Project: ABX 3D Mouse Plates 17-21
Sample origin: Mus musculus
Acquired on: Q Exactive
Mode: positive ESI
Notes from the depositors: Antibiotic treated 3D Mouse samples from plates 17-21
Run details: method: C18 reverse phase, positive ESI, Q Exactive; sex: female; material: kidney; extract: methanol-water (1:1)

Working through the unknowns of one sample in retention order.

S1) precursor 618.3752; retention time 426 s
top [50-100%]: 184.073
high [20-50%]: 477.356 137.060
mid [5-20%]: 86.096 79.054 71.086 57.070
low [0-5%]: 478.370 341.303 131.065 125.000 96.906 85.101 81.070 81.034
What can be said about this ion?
Ion formula probably C31H57NO9P+. Likely class: Glycerophospholipids.
Peak formulas, by exact mass: 57.070 C4H9+ | 71.086 C5H11+ | 79.054 C6H7+ | 81.034 C5H5O+ | 81.070 C6H9+ | 85.101 C6H13+ | 86.096 C5H12N+ | 125.000 C2H6O4P+ | 137.060 C8H9O2+ | 184.073 C5H15NO4P+ | 477.356 C29H49O5+

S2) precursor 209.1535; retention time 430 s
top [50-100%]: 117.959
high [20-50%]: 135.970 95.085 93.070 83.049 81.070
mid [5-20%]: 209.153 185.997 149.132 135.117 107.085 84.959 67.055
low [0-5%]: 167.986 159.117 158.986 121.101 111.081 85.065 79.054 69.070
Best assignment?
Ion formula probably C13H21O2+. Some main peaks are unassigned, so the spectrum may be mixed.

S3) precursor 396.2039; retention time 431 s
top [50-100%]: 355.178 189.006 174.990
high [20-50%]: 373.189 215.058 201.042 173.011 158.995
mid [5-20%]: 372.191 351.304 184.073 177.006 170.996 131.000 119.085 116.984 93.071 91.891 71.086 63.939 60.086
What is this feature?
Fragments with one fitting formula: 119.085 C9H11+, 71.086 C5H11+. Formula: undetermined. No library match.

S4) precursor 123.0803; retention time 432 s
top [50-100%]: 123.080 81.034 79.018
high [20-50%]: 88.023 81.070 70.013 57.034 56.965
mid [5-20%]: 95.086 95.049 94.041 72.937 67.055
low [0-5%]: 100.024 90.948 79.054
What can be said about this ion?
C8H11O+; most likely C8H10O as [M+H]+. No structure assigned.
Peak formulas, by exact mass: 57.034 C3H5O+ | 67.055 C5H7+ | 79.018 C5H3O+ | 79.054 C6H7+ | 81.034 C5H5O+ | 81.070 C6H9+ | 94.041 C6H6O+• | 95.049 C6H7O+ | 95.086 C7H11+ | 123.080 C8H11O+ (precursor)

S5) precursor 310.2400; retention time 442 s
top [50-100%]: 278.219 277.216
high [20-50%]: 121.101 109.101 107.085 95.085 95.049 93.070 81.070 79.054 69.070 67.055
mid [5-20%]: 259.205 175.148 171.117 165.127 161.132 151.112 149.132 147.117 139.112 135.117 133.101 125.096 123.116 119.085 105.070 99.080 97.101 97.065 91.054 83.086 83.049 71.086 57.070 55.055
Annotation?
Fragments with one fitting formula: 109.101 C8H13+, 107.085 C8H11+, 105.070 C8H9+, 99.080 C6H11O+, 97.101 C7H13+, 97.065 C6H9O+, 95.085 C7H11+, 95.049 C6H7O+, 93.070 C7H9+, 91.054 C7H7+, 83.086 C6H11+, 83.049 C5H7O+, 81.070 C6H9+, 79.054 C6H7+, 71.086 C5H11+, 69.070 C5H9+, 67.055 C5H7+, 57.070 C4H9+, 55.055 C4H7+. Formula: undetermined. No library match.

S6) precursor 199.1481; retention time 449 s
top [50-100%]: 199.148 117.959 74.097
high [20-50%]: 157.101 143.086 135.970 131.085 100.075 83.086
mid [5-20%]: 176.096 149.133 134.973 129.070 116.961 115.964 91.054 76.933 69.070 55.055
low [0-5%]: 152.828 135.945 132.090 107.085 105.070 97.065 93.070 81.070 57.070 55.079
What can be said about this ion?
The ion is C15H19+. May be an in-source fragment.

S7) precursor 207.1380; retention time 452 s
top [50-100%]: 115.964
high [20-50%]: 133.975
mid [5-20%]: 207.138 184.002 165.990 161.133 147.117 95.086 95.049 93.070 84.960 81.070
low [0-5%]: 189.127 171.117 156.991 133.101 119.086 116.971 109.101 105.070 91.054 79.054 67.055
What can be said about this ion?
Ion formula probably C13H19O2+. Some main peaks are unassigned, so the spectrum may be mixed.

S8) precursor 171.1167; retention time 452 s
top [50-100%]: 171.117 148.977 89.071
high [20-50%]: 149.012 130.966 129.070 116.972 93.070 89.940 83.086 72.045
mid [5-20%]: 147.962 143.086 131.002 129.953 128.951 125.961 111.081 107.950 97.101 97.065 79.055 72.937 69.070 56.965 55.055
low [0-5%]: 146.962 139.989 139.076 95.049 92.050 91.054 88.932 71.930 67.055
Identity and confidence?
The ion is C13H15+. Another ion of the same compound would help confirm this. Some main peaks are unassigned, so the spectrum may be mixed.

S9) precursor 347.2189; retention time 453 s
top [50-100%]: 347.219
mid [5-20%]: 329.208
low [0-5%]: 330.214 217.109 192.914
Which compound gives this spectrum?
Ion formula probably C19H32NaO4+. This scan alone may not settle the call.
Peak formulas, by exact mass: 329.208 C19H30NaO3+ | 347.219 C19H32NaO4+ (precursor)

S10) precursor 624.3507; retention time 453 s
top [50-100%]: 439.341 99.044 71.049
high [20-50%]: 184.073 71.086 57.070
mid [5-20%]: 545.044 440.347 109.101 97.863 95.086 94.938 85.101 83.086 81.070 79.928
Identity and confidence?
Tentatively the lipid PS 23:1;O (C29H54NO11P, [M+H]+).
Peak formulas, by exact mass: 57.070 C4H9+ | 71.049 C4H7O+ | 71.086 C5H11+ | 81.070 C6H9+ | 83.086 C6H11+ | 85.101 C6H13+ | 95.086 C7H11+ | 99.044 C5H7O2+ | 109.101 C8H13+ | 184.073 C5H15NO4P+ | 439.341 C26H47O5+

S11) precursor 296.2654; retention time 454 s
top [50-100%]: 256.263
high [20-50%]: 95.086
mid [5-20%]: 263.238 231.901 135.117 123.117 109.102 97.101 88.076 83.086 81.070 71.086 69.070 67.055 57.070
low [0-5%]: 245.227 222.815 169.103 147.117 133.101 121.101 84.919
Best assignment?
Fragments with one fitting formula: 95.086 C7H11+, 88.076 C4H10NO+, 83.086 C6H11+, 81.070 C6H9+, 71.086 C5H11+, 69.070 C5H9+, 67.055 C5H7+, 57.070 C4H9+. Formula: undetermined. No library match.

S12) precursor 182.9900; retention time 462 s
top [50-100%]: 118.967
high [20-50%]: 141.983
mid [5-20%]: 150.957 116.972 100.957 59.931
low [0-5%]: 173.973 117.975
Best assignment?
Likely inorganic or metal-containing ion.

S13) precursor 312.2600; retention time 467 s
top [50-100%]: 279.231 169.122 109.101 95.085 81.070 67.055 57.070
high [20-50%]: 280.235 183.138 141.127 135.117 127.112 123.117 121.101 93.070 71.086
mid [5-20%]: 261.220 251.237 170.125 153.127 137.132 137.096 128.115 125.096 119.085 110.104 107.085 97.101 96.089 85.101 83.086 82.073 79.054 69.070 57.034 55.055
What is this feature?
Fragments with one fitting formula: 109.101 C8H13+, 107.085 C8H11+, 97.101 C7H13+, 95.085 C7H11+, 93.070 C7H9+, 85.101 C6H13+, 83.086 C6H11+, 81.070 C6H9+, 79.054 C6H7+, 71.086 C5H11+, 69.070 C5H9+, 67.055 C5H7+, 57.070 C4H9+, 57.034 C3H5O+, 55.055 C4H7+. Formula: undetermined. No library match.

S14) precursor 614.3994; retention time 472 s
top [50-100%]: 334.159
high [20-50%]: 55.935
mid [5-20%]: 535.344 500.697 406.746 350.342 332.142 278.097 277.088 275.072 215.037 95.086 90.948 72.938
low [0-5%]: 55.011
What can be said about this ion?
Fragments with one fitting formula: 95.086 C7H11+. Candidate ion formulas, none certain: C43H52NO2+ (65% of fragment height). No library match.

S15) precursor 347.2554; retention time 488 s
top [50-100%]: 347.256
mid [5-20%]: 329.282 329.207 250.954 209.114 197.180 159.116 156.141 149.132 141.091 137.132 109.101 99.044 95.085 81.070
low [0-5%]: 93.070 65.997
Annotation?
Ion formula probably C20H36NaO3+. Another ion of the same compound would help confirm this.
Peak formulas, by exact mass: 81.070 C6H9+ | 93.070 C7H9+ | 95.085 C7H11+ | 99.044 C5H7O2+ | 109.101 C8H13+ | 137.132 C10H17+ | 141.091 C8H13O2+ | 149.132 C11H17+ | 159.116 C12H15+ | 209.114 C10H18NaO3+ | 347.256 C20H36NaO3+ (precursor)

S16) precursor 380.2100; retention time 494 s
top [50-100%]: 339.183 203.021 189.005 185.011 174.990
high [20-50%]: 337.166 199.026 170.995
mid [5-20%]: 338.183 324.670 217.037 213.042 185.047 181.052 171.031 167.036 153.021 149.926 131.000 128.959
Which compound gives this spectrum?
Likely metal adduct ion.
